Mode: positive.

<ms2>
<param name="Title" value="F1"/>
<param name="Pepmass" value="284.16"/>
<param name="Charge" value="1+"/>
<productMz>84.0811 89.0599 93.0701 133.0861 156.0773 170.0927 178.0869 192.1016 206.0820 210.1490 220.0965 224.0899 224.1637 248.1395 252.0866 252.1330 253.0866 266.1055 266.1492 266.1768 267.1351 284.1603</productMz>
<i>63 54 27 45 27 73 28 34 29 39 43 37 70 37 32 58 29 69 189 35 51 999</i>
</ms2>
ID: Low-mass fragments fit 170.0927 C7H12N3O2+, 156.0773 C6H10N3O2+, 133.0861 C6H13O3+, 93.0701 C7H9+, 89.0599 C4H9O2+, 84.0811 C5H10N+. No confident formula. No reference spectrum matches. RT 213 s.

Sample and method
Source given for the study: environmental samples
MS platform: Q Exactive
Preparation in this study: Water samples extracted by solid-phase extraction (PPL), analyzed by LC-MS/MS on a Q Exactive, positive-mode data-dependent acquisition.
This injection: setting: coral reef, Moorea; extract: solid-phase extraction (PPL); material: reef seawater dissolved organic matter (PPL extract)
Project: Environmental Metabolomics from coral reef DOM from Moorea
